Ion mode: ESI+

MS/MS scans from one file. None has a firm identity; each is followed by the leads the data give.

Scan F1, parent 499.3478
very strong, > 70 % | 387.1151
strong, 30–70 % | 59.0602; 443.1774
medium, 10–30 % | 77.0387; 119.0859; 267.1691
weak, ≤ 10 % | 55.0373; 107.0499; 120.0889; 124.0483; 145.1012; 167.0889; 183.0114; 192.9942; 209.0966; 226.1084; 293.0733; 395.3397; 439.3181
Low-mass fragments fit 119.0859 C9H11+, 77.0387 C6H5+, 59.0602 C2H7N2+. No confident formula. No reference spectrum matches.

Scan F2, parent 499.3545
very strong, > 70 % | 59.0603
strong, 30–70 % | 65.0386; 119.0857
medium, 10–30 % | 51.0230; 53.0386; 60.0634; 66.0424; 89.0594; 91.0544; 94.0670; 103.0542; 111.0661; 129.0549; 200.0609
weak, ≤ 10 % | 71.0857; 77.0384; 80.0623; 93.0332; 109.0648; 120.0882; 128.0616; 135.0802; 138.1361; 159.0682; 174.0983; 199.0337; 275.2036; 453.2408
Low-mass fragments fit 135.0802 C9H11O+, 129.0549 C6H9O3+, 119.0857 C9H11+, 111.0661 C4H7N4+, 109.0648 C7H9O+, 103.0542 C8H7+, 91.0544 C7H7+, 89.0594 C4H9O2+, 77.0384 C6H5+, 71.0857 C5H11+, 65.0386 C5H5+, 59.0603 C2H7N2+, 53.0386 C4H5+, 51.0230 C4H3+. Commonly read as 91.0544 (benzyl or tropylium), 89.0594 (polyethylene glycol unit), though other structures fit. No confident formula. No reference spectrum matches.

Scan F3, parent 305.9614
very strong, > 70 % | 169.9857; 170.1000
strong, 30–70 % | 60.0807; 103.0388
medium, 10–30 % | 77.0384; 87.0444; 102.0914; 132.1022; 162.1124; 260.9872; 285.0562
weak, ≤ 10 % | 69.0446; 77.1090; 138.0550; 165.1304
Low-mass fragments fit 103.0388 C4H7O3+, 102.0914 C5H12NO+, 87.0444 C4H7O2+, 77.0384 C6H5+, 69.0446 C3H5N2+, 60.0807 C3H10N+. No confident formula. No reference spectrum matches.

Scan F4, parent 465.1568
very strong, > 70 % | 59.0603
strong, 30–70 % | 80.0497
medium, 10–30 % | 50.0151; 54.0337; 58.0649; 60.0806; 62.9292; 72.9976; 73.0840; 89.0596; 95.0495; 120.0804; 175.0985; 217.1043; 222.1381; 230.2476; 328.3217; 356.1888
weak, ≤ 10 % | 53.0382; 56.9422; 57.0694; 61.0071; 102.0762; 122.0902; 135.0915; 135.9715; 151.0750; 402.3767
Low-mass fragments fit 135.0915 C8H11N2+, 120.0804 C8H10N+, 95.0495 C6H7O+, 89.0596 C4H9O2+, 80.0497 C5H6N+, 60.0806 C3H10N+, 59.0603 C2H7N2+, 58.0649 C3H8N+, 57.0694 C4H9+, 54.0337 C3H4N+, 53.0382 C4H5+. Commonly read as 120.0804 (phenylalanine immonium), 89.0596 (polyethylene glycol unit), though other structures fit. No confident formula. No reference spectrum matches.

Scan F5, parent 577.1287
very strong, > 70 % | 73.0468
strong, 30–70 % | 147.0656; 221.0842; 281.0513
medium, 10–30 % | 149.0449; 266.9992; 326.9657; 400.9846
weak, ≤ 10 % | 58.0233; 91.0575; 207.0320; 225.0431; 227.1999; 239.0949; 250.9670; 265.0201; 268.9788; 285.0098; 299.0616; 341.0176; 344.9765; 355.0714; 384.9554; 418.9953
Reads as siloxane background ion.

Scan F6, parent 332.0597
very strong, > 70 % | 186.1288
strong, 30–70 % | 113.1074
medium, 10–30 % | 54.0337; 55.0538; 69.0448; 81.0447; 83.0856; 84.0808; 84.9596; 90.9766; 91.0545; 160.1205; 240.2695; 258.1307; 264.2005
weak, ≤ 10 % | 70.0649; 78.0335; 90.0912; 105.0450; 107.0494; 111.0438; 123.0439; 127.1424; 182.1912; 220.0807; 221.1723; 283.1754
Low-mass fragments fit 123.0439 C7H7O2+, 113.1074 C6H13N2+, 111.0438 C6H7O2+, 107.0494 C7H7O+, 105.0450 C6H5N2+, 91.0545 C7H7+, 84.0808 C5H10N+, 83.0856 C6H11+, 81.0447 C4H5N2+, 70.0649 C4H8N+, 69.0448 C3H5N2+, 55.0538 C4H7+, 54.0337 C3H4N+. No confident formula. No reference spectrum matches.

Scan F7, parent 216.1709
very strong, > 70 % | 158.1177 [C8H16NO2+]
medium, 10–30 % | 120.0809 [C8H10N+]
weak, ≤ 10 % | 53.0255; 62.9291; 67.0541; 73.0838; 76.0358; 81.0449 [C4H5N2+]; 83.0608; 88.0210; 92.9032; 94.0648 [C6H8N+]; 98.0916; 99.0964; 101.0206; 103.0543 [C8H7+]; 133.9303; 139.0760; 142.1134; 147.0629; 152.0975; 160.1327 [C8H18NO2+]; 174.0912; 180.0928; 182.1908; 188.0709; 188.1291; 216.1743
Ion formula probably C10H22N3O2+.

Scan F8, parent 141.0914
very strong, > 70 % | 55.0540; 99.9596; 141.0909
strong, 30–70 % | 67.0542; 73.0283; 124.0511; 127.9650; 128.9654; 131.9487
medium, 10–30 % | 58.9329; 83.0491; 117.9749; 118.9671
Likely formula C8H12O2 ([M+H]+, ion C8H13O2+).

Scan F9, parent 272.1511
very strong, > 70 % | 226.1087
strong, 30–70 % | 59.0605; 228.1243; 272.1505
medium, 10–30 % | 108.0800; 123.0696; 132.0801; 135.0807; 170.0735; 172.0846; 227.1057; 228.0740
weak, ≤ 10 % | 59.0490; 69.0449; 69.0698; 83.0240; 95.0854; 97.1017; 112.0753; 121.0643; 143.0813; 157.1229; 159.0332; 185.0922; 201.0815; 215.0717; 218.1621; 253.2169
Precursor loses C2H6O to 226.1087. Formula candidates: C14H18N5O+ (67% of fragment height). The first would be C14H17N5O as [M+H]+. If C14H18N5O+: assigned ions: 228.1243 C12H14N5+, 226.1087 C12H12N5+, 135.0807 C9H11O+, 132.0801 C9H10N+, 121.0643 C8H9O+, 112.0753 C6H10NO+, 108.0800 C7H10N+, 97.1017 C7H13+, 95.0854 C7H11+, 83.0240 C3H3N2O+, 69.0698 C5H9+, 69.0449 C3H5N2+, 59.0605 C2H7N2+, 59.0490 C3H7O+. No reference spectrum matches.

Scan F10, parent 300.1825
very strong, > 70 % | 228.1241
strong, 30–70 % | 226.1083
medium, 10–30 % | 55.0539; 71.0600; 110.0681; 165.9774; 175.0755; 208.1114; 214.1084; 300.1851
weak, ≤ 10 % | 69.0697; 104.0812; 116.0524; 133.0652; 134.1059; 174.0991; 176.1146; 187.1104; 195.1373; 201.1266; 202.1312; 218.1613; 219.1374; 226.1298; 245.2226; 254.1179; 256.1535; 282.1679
Formula candidates: C16H22N5O+ (60% of fragment height). The first would be C16H21N5O as [M+H]+. If C16H22N5O+: assigned ions: 228.1241 C12H14N5+, 226.1083 C12H12N5+, 214.1084 C11H12N5+, 133.0652 C9H9O+, 104.0812 C3H10N3O+, 71.0600 C3H7N2+, 69.0697 C5H9+, 55.0539 C4H7+. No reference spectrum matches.

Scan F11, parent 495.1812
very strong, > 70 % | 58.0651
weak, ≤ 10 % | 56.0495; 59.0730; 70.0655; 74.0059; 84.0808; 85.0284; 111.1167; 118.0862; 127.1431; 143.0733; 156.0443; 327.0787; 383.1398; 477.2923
Low-mass fragments fit 58.0651 C3H8N+. Formula candidates: C19H31N2O13+ (86% of fragment height). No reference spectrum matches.

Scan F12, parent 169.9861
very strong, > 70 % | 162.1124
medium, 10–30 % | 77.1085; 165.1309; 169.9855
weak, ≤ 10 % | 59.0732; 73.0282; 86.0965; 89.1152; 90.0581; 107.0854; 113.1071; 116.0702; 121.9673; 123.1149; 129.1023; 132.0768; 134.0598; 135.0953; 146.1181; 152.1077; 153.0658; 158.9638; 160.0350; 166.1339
No confident formula. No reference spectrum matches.

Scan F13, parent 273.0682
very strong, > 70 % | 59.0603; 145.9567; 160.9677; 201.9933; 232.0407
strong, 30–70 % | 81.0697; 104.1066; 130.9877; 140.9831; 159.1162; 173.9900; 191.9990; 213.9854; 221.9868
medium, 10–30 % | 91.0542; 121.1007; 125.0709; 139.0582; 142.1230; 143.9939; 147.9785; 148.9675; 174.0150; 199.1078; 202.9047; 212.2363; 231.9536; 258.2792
Low-mass fragments fit 91.0542 C7H7+, 81.0697 C6H9+, 59.0603 C2H7N2+. No confident formula. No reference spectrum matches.

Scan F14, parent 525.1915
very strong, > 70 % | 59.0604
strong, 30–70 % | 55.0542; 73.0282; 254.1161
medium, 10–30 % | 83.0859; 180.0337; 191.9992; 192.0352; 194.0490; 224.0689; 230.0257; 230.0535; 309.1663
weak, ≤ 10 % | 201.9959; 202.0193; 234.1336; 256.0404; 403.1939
Low-mass fragments fit 83.0859 C6H11+, 73.0282 C3H5O2+, 59.0604 C2H7N2+, 55.0542 C4H7+. No confident formula. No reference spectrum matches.

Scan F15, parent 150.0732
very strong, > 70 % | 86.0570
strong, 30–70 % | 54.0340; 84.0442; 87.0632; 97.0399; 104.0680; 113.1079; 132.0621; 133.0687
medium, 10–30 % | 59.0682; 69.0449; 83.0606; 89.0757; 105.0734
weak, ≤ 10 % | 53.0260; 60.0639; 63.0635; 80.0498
Precursor loses H2O to 132.0621, CH2O2 to 104.0680, CH2O2 + H2O to 86.0570. Low-mass fragments fit 69.0449 C3H5N2+. No confident formula. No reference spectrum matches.

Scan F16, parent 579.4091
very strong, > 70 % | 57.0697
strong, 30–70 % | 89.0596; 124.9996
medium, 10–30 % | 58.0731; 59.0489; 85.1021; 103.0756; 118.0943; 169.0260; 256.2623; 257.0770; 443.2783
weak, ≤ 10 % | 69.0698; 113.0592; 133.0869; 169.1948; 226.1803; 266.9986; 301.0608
Low-mass fragments fit 169.1948 C12H25+, 103.0756 C5H11O2+, 89.0596 C4H9O2+, 69.0698 C5H9+, 59.0489 C3H7O+, 57.0697 C4H9+. Commonly read as 89.0596 (polyethylene glycol unit), though other structures fit. No confident formula. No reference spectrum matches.

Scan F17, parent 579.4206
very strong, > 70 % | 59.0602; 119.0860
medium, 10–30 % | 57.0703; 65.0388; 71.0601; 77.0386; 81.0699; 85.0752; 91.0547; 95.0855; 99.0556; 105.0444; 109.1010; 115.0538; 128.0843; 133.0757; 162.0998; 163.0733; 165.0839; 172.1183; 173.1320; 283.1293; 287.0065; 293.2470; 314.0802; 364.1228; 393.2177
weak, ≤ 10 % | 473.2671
Low-mass fragments fit 173.1320 C13H17+, 133.0757 C8H9N2+, 119.0860 C9H11+, 115.0538 C9H7+, 109.1010 C8H13+, 105.0444 C6H5N2+, 99.0556 C4H7N2O+, 95.0855 C7H11+, 91.0547 C7H7+, 81.0699 C6H9+, 77.0386 C6H5+, 71.0601 C3H7N2+, 65.0388 C5H5+, 59.0602 C2H7N2+, 57.0703 C4H9+. Commonly read as 91.0547 (benzyl or tropylium), though other structures fit. No confident formula. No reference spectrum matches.

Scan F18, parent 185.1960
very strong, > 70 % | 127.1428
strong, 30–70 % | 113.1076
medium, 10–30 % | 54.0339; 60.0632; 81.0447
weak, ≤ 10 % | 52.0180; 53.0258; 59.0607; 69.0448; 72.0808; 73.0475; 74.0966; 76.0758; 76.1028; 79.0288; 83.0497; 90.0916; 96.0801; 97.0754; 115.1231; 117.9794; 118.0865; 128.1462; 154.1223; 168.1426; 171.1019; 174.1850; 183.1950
No confident formula. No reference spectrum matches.

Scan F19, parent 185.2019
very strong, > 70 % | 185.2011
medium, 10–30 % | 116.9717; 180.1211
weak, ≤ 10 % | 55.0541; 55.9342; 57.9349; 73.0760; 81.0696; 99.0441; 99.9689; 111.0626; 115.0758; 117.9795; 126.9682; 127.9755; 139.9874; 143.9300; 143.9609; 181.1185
Low-mass fragments fit 73.0760 C3H9N2+, 55.0541 C4H7+. No confident formula. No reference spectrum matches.
